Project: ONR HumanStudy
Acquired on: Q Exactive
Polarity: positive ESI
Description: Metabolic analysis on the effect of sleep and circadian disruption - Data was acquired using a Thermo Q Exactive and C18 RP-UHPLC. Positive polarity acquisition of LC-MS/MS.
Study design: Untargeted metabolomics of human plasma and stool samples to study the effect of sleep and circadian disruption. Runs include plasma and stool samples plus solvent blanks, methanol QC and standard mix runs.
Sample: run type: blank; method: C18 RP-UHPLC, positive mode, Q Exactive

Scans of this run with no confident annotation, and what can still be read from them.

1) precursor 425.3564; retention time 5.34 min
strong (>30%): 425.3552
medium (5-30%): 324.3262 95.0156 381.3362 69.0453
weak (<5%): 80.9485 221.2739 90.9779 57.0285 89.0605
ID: Not annotated.

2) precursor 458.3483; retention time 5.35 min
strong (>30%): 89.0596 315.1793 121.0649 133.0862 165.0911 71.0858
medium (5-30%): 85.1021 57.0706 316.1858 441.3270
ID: [M+NH4]+ of C25H44O6; a weak lead is CCCCCCCCCc1ccc(OCCOCCOCCOCCOCCO)cc1 or something close to it. Likely class: Benzene and substituted derivatives. Confidence 0.51.
Possible structures for C25H44O6 [M+NH4]+ (probability): CCCCCCC(C)(C)c1ccc(OCCOCCOCCOCCOCCO)cc1, p=28% | CCCCCCCCCc1ccc(OCCOCCOCCOCCOCCO)cc1, p=14% | none of these, p=58%
Assigned peaks: m/z 315.1793 C16H27O6+ | m/z 165.0911 C10H13O2+ | m/z 121.0649 C8H9O+ | m/z 85.1021 C6H13+ | m/z 71.0858 C5H11+ | m/z 57.0706 C4H9+

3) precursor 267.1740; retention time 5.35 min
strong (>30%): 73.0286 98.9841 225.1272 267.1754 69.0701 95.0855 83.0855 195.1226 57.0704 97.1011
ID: Losses from the precursor: C3H6 to 225.1272.

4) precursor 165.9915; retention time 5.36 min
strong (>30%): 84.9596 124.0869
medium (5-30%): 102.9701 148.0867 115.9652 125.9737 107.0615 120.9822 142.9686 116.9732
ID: Unknown.

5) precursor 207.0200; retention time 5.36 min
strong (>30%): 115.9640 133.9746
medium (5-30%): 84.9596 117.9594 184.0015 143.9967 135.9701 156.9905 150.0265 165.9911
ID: Reads as inorganic or metal-containing ion. Confidence 0.80.

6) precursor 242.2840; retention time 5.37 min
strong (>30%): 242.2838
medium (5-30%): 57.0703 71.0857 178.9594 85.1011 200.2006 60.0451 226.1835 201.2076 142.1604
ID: Best ion formula, uncertain: C16H36N+. This scan alone may not settle the call.

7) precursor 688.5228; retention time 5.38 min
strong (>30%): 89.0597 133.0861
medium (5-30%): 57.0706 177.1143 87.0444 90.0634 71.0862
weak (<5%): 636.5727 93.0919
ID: [M+NH4]+ of C34H70O12; a weak lead is CCCCCCCCCCCCOCCOCCOCCOCCOCCOCCOCCOCCOCCOCCOCCO or something close to it. Likely class: Organooxygen compounds. Confidence 0.55.
Possible structures for C34H70O12 [M+NH4]+ (probability): CCCCCCCCCCCCOCCOCCOCCOCCOCCOCCOCCOCCOCCOCCOCCO, p=55% | none of these, p=45%
Assigned peaks: m/z 177.1143 C11H15NO+• | m/z 133.0861 C6H13O3+ | m/z 89.0597 C4H9O2+ | m/z 87.0444 C4H7O2+ | m/z 71.0862 C5H11+ | m/z 57.0706 C4H9+

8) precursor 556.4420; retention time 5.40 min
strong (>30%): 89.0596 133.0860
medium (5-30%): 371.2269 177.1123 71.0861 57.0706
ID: [M+NH4]+ of C28H58O9; probably Octaethylene glycol monododecyl ether, CCCCCCCCCCCCOCCOCCOCCOCCOCCOCCOCCOCCO or a near isomer. Likely class: Organooxygen compounds. Confidence 0.74.
Possible structures for C28H58O9 [M+NH4]+ (probability): Octaethylene glycol monododecyl ether, CCCCCCCCCCCCOCCOCCOCCOCCOCCOCCOCCOCCO, p=74% | none of these, p=26%
Assigned peaks: m/z 371.2269 C16H35O9+ | m/z 177.1123 C8H17O4+ | m/z 133.0860 C6H13O3+ | m/z 89.0596 C4H9O2+ | m/z 71.0861 C5H11+ | m/z 57.0706 C4H9+
